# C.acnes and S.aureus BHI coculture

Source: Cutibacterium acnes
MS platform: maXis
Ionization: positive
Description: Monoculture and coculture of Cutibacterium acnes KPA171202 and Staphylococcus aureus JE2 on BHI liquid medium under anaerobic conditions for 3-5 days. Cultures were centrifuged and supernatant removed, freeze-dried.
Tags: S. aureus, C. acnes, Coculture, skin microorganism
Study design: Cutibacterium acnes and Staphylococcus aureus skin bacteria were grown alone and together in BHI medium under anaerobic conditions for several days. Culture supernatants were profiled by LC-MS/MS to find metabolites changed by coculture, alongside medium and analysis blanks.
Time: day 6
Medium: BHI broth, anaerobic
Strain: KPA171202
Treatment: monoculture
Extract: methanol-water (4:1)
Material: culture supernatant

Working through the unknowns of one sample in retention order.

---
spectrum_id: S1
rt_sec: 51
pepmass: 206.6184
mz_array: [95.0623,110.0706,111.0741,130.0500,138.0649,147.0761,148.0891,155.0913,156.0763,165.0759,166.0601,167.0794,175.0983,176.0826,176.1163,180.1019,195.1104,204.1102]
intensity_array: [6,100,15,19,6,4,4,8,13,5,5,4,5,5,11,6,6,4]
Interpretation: Formula: undetermined. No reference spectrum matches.

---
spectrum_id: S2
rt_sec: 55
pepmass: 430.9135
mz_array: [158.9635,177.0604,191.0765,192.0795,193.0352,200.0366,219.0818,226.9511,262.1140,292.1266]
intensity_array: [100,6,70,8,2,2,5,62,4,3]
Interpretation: Likely salt cluster ion: C6O6F9Na4+.

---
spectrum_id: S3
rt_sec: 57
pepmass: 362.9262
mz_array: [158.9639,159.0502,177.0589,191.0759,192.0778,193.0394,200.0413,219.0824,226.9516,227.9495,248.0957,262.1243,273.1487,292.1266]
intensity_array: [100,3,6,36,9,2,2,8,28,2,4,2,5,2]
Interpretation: Likely salt cluster ion: C5HO6F6Na4+.

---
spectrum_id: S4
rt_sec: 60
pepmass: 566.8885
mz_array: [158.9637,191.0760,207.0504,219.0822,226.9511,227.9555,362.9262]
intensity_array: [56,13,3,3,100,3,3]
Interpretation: Likely inorganic or metal-containing ion.

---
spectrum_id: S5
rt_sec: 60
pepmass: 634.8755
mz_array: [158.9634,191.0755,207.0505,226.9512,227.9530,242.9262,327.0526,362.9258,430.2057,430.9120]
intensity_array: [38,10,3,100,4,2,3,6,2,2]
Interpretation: Likely inorganic or metal-containing ion.

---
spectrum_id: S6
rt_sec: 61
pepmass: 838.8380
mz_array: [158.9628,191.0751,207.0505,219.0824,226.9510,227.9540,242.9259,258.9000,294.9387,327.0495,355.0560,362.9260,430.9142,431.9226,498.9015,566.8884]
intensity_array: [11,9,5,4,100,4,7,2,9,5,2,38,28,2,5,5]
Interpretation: Likely salt cluster ion: C12H8O20F6Na11+.

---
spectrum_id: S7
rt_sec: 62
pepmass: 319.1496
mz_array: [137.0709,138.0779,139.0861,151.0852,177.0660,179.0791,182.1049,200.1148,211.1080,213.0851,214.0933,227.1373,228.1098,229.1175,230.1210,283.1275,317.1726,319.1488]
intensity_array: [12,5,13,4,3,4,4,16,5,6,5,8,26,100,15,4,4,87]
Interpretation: Precursor loses C6H12O6 to 139.0861. Tentative formulas, best first: C13H23N2O7+ (score 0.86, explains 77%). The first would be C13H22N2O7 as [M+H]+. If C13H23N2O7+: fragment formulas: 283.1275 C13H19N2O5+, 229.1175 C10H17N2O4+, 227.1373 C11H19N2O3+, 213.0851 C9H13N2O4+, 151.0852 C8H11N2O+, 139.0861 C7H11N2O+, 137.0709 C7H9N2O+. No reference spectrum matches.

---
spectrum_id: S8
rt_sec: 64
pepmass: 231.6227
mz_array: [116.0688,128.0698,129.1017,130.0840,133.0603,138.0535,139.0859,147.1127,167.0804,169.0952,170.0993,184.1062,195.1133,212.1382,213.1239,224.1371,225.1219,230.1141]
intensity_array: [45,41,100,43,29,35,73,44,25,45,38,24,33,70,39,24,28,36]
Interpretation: Formula: undetermined. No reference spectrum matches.

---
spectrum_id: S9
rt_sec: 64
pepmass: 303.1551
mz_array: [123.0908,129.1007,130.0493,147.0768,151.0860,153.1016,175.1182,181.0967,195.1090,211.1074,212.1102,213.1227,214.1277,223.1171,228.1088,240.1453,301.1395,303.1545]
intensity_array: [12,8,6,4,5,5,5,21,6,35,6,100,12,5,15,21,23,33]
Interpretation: Precursor loses C6H12O6 to 123.0908. Low-mass fragments fit 151.0860 C8H11N2O+, 130.0493 C5H8NO3+, 123.0908 C7H11N2+. Tentative formulas, best first: C13H23N2O6+ (score 0.11, explains 71%). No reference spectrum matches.

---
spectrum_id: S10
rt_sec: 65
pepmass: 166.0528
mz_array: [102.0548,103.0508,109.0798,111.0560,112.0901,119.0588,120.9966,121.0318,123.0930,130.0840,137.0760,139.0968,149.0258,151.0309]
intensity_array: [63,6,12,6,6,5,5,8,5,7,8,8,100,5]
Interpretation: C5H12NO3S+; most likely C5H11NO3S as [M+H]+. No structure assigned. The call may need more than this one scan.
Possible structures for C5H11NO3S [M+H]+ (probability): Methionine sulfoxide, C[S+]([O-])CCC(N)C(=O)O (0.38); none of these (0.62)
Assigned peaks: 149.0258 C5H9O3S+ (NH3 lost); 121.0318 C4H9O2S+ (CH3NO lost); 102.0548 C4H8NO2+ (CH4OS lost)

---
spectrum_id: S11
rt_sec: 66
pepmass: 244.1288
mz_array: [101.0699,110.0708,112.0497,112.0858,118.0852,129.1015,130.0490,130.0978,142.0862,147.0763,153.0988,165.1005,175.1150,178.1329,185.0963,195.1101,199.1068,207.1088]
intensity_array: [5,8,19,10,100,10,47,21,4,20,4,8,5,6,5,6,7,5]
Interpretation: [M+H]+ of C10H17N3O4; probably Pro-Gln, NC(=O)CCC(NC(=O)C1CCCN1)C(=O)O or a near isomer. Likely class: Carboxylic acids and derivatives.
Possible structures for C10H17N3O4 [M+H]+ (probability): Pro-Gln, NC(=O)CCC(NC(=O)C1CCCN1)C(=O)O (0.44); none of these (0.56)
Assigned peaks: 199.1068 C9H15N2O3+ (CH3NO lost); 165.1005 C9H13N2O+ (CH5NO3 lost); 147.0763 C5H11N2O3+ (C5H7NO lost); 142.0862 C7H12NO2+; 130.0978 C5H12N3O+; 130.0490 C5H8NO3+; 129.1015 C6H13N2O+; 118.0852 C5H12NO2+; 112.0858 C5H10N3+; 112.0497 C4H6N3O+; 110.0708 C5H8N3+; 101.0699 C4H9N2O+

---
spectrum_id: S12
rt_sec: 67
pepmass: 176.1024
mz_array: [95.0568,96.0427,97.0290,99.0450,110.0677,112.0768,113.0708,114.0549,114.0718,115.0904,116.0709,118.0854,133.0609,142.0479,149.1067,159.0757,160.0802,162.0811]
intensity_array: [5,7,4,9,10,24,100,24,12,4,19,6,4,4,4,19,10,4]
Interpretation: Tentative composition C6H14N3O3+. This ion alone may not settle the call.
Assigned peaks: 159.0757 C6H11N2O3+ (NH3 lost); 133.0609 C4H9N2O3+ (C2H5N lost); 118.0854 C5H12NO2+ (CH2N2O lost); 116.0709 C5H10NO2+ (CH4N2O lost); 114.0549 C5H8NO2+ (CH6N2O lost); 113.0708 C5H9N2O+ (CH5NO2 lost)

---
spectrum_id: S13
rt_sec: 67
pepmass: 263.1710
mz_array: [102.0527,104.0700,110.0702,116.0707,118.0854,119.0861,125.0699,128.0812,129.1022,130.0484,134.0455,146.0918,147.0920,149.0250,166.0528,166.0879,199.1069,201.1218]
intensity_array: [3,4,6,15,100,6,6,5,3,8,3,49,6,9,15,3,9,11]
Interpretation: Tentative composition C10H23N4O4+.
Assigned peaks: 201.1218 C9H17N2O3+ (CH6N2O lost); 199.1069 C9H15N2O3+ (CH8N2O lost); 147.0920 C9H11N2+; 146.0918 C5H12N3O2+; 130.0484 C5H8NO3+; 128.0812 C5H10N3O+; 125.0699 C6H9N2O+; 118.0854 C5H12NO2+; 116.0707 C5H10NO2+; 110.0702 C5H8N3+

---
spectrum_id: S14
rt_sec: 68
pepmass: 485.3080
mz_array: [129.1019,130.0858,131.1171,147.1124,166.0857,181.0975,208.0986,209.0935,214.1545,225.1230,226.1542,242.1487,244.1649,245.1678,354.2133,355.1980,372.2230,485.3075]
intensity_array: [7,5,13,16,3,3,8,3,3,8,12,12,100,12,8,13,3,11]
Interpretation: C22H41N6O6+; most likely C22H40N6O6 as [M+H]+. No structure assigned.
Assigned peaks: 485.3075 C22H41N6O6+ (precursor); 244.1649 C11H22N3O3+; 242.1487 C11H20N3O3+; 226.1542 C11H20N3O2+; 225.1230 C11H17N2O3+; 147.1124 C6H15N2O2+; 131.1171 C6H15N2O+; 130.0858 C6H12NO2+; 129.1019 C6H13N2O+

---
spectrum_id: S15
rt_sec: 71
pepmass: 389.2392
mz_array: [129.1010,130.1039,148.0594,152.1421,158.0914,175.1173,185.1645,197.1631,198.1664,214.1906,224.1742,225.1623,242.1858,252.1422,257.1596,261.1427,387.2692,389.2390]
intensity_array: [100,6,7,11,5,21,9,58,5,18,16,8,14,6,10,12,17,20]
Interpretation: [M+H]+ of C17H32N4O6; a weak lead is Lys-Ile-Glu, CCC(C)C(NC(=O)C(N)CCCCN)C(=O)NC(CCC(=O)O)C(=O)O or something close to it. Likely class: Polypeptides.
Possible structures for C17H32N4O6 [M+H]+ (probability): Lys-Leu-Glu, CC(C)CC(NC(=O)C(N)CCCCN)C(=O)NC(CCC(=O)O)C(=O)O (0.08); Lys-Ile-Glu, CCC(C)C(NC(=O)C(N)CCCCN)C(=O)NC(CCC(=O)O)C(=O)O (0.06); none of these (0.86)
Assigned peaks: 389.2390 C17H33N4O6+ (precursor); 261.1427 C11H21N2O5+; 257.1596 C11H21N4O3+; 252.1422 C10H22NO6+; 242.1858 C12H24N3O2+; 224.1742 C12H22N3O+; 214.1906 C11H24N3O+; 197.1631 C11H21N2O+; 185.1645 C10H21N2O+; 175.1173 C6H15N4O2+; 158.0914 C6H12N3O2+; 152.1421 C10H18N+; 148.0594 C5H10NO4+; 129.1010 C6H13N2O+
